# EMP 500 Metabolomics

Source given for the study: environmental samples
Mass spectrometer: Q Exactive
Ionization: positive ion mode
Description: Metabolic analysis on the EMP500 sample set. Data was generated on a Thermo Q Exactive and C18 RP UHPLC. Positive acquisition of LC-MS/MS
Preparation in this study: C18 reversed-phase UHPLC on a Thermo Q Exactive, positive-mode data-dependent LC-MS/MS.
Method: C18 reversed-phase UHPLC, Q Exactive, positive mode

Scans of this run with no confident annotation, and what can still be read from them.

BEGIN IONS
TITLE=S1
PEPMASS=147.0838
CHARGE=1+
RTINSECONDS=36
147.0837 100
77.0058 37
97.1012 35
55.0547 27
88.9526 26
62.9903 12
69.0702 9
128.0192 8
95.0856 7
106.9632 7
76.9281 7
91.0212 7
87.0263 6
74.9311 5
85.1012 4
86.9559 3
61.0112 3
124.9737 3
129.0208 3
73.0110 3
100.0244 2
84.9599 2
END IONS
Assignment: Ion C7H15OS+, likely [M+H]+ of C7H14OS; structure open. (p = 0.86).
Chance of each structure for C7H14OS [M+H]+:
0.11 CCCCCCC=S=O (in silico)
0.89 not listed
Fragment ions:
147.0837: C7H15OS+ (precursor)
97.1012: C7H13+
95.0856: C7H11+
91.0212: C3H7OS+
87.0263: C4H7S+
85.1012: C6H13+
77.0058: C2H5OS+
73.0110: C3H5S+
69.0702: C5H9+
62.9903: CH3OS+
61.0112: C2H5S+
55.0547: C4H7+

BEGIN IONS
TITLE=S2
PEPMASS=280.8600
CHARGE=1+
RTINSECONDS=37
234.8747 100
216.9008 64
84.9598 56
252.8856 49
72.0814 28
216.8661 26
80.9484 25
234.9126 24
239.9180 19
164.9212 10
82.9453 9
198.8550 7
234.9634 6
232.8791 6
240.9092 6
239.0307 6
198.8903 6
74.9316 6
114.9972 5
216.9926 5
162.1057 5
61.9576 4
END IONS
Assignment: Likely inorganic or metal-containing ion. (p = 0.80)

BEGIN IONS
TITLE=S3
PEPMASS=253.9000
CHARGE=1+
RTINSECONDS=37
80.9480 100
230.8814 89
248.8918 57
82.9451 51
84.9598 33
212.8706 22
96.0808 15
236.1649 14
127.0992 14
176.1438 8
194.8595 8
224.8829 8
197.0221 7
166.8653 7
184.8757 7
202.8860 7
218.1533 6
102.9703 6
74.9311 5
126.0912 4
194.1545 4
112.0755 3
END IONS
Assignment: Likely inorganic or metal-containing ion. (p = 0.80)

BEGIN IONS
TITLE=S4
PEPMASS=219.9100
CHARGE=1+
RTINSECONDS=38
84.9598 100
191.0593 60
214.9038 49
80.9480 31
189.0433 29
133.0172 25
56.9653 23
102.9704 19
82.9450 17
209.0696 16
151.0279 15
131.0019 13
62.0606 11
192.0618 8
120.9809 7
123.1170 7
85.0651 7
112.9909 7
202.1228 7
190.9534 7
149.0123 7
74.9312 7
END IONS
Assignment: Likely inorganic or metal-containing ion. A better scan would help confirm this. (p = 0.78)

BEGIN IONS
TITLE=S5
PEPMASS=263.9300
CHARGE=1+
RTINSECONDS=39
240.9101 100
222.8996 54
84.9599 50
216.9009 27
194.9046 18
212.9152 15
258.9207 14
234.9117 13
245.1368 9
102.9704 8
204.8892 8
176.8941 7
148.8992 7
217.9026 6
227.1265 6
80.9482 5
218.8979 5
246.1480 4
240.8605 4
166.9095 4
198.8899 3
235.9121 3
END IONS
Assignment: Likely inorganic or metal-containing ion. (p = 0.80)

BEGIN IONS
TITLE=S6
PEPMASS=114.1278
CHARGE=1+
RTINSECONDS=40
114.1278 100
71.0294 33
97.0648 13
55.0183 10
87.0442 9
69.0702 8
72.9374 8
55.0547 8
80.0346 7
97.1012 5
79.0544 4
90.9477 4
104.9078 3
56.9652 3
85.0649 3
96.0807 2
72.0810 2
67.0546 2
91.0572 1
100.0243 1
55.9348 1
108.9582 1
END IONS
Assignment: Ion formula probably C7H16N+.

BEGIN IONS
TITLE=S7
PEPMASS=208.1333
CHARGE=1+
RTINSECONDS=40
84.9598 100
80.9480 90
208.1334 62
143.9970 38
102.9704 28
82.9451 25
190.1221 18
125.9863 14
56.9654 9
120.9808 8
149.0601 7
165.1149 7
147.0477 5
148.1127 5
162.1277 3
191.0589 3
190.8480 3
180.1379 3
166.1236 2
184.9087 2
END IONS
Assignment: Ion formula probably C12H18NO2+. Some main peaks are unassigned, so the spectrum may be mixed.

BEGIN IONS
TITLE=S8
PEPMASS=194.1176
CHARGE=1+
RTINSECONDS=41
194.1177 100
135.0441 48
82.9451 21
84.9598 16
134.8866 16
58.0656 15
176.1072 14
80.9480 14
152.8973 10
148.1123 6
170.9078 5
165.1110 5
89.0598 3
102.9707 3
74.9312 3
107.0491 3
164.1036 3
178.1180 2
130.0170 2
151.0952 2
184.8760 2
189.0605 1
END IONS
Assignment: Ion C11H16NO2+, likely [M+H]+ of C11H15NO2; structure open. (p = 0.83).
Fragment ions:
194.1177: C11H16NO2+ (precursor)
176.1072: C11H14NO+
148.1123: C10H14N+
135.0441: C8H7O2+
107.0491: C7H7O+
58.0656: C3H8N+

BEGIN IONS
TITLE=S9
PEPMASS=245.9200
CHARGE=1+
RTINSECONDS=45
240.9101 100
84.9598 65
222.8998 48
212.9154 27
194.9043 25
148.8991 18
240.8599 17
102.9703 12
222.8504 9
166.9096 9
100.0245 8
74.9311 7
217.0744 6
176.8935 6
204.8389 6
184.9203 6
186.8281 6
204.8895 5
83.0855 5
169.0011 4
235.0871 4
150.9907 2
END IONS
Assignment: Likely inorganic or metal-containing ion. (p = 0.80)

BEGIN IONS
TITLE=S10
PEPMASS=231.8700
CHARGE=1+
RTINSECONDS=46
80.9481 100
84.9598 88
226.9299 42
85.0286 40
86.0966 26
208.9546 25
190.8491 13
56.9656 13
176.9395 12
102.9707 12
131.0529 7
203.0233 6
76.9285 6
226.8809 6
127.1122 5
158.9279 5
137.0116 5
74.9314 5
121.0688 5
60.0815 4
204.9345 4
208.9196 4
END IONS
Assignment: Likely inorganic or metal-containing ion. (p = 0.80)

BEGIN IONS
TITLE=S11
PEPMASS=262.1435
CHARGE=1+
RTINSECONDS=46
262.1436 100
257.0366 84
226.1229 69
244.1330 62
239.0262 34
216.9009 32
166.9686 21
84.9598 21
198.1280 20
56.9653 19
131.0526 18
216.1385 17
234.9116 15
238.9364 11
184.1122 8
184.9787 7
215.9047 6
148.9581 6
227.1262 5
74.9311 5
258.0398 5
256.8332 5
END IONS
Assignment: Ion C15H20NO3+, likely [M+H]+ of C15H19NO3; structure open.

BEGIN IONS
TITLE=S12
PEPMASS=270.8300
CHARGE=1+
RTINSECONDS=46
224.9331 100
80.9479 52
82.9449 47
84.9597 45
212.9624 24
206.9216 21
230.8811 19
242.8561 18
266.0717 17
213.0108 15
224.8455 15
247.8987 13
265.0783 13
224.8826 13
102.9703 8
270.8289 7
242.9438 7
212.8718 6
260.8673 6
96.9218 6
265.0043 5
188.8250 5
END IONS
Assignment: Likely inorganic or metal-containing ion. (p = 0.80)

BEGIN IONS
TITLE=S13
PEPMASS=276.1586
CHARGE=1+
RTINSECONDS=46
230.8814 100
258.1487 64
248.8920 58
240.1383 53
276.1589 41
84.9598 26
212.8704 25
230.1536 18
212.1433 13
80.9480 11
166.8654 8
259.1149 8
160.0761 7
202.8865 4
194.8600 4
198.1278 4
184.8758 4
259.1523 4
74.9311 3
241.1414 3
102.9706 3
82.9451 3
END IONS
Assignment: Ion C16H22NO3+, likely [M+H]+ of C16H21NO3; structure open. Some main peaks are unassigned, so the spectrum may be mixed.

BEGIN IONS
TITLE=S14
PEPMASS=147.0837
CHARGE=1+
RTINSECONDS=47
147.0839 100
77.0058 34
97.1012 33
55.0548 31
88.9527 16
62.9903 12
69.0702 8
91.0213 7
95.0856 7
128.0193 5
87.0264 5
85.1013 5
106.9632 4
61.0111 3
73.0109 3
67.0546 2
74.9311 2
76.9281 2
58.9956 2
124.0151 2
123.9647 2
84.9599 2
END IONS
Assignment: Ion C7H15OS+, likely [M+H]+ of C7H14OS; structure open. (p = 0.84).
Fragment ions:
147.0839: C7H15OS+ (precursor)
97.1012: C7H13+
95.0856: C7H11+
91.0213: C3H7OS+
87.0264: C4H7S+
85.1013: C6H13+
77.0058: C2H5OS+
73.0109: C3H5S+
69.0702: C5H9+
67.0546: C5H7+
62.9903: CH3OS+
61.0111: C2H5S+
58.9956: C2H3S+
55.0548: C4H7+

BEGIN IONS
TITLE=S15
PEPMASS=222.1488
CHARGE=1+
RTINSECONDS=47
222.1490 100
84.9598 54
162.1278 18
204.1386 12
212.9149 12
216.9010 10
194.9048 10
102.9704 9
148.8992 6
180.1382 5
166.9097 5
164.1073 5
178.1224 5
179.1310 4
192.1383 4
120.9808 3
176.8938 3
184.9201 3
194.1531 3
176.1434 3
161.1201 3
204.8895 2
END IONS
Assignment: Ion formula probably C13H20NO2+.

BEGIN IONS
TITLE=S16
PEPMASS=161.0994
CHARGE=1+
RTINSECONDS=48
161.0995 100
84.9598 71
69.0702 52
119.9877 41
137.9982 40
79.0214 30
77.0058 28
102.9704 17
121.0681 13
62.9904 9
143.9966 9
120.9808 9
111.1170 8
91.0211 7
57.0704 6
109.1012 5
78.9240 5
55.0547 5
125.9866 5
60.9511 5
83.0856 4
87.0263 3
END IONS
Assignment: Ion C8H17OS+, likely [M+H]+ of C8H16OS; structure open.

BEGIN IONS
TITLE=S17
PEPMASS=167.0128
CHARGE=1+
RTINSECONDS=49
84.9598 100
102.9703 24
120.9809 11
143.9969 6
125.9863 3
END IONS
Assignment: Reads as calcium adduct ion (CaC5H7N2O2+). (p = 0.89)

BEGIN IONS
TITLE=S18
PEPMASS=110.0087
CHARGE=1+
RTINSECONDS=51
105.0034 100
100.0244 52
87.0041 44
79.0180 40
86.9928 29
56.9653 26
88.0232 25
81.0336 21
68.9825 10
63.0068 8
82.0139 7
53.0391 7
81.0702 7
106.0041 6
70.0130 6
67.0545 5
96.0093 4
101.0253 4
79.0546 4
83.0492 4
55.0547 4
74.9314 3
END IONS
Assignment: Reads as magnesium adduct ion (MgC3H4NO2+). A better scan would help confirm this. (p = 0.94)

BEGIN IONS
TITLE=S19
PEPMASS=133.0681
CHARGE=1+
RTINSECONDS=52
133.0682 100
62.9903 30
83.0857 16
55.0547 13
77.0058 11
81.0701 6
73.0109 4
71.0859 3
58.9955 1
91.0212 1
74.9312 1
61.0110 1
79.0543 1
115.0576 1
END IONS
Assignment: Ion C6H13OS+, likely [M+H]+ of C6H12OS; structure open. (p = 0.87).
Chance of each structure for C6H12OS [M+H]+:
0.37 1-sulfinylhexane, CCCCCC=S=O
0.14 3-methyl-1-sulfinylpentane, CCC(C)CC=S=O
0.49 not listed
Fragment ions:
133.0682: C6H13OS+ (precursor)
83.0857: C6H11+
81.0701: C6H9+
77.0058: C2H5OS+
73.0109: C3H5S+
71.0859: C5H11+
62.9903: CH3OS+
58.9955: C2H3S+
55.0547: C4H7+

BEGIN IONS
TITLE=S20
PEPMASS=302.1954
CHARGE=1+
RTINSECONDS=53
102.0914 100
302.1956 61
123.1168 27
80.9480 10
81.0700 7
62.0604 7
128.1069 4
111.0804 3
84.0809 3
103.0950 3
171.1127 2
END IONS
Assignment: [M+H]+ of C15H27NO5; best candidate, uncertain: CC1(C)CC(OC(=O)CCC(=O)O)CC(C)(C)N1CCO. (p = 0.64).
Chance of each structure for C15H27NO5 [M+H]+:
0.64 CC1(C)CC(OC(=O)CCC(=O)O)CC(C)(C)N1CCO
0.05 CC1(C)CC(O)CC(C)(C)N1CCOC(=O)CCC(=O)O
0.04 CCON1C(C)(C)CC(OC(=O)CCC(=O)O)CC1(C)C
0.03 CC(O)N1C(C)(C)CC(OC(=O)CCC(=O)O)CC1(C)C
0.24 not listed
Fragment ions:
302.1956: C15H28NO5+ (precursor)
128.1069: C7H14NO+
123.1168: C9H15+
102.0914: C5H12NO+
81.0700: C6H9+
62.0604: C2H8NO+

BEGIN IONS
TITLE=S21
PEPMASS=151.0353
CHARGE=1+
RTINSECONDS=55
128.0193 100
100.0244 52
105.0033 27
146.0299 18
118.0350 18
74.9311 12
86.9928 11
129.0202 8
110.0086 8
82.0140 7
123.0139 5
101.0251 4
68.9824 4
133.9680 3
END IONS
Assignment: Reads as magnesium adduct ion (MgC5H7N2O2+). (p = 0.79)

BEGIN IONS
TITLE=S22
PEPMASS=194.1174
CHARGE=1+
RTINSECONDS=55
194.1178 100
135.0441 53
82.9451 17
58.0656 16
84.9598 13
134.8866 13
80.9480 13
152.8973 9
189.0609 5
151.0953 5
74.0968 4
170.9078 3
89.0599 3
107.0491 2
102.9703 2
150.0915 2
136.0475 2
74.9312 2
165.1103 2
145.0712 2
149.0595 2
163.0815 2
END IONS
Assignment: Ion C11H16NO2+, likely [M+H]+ of C11H15NO2; structure open. (p = 0.85).
Fragment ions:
194.1178: C11H16NO2+ (precursor)
150.0915: C9H12NO+
135.0441: C8H7O2+
107.0491: C7H7O+
74.0968: C4H12N+
58.0656: C3H8N+
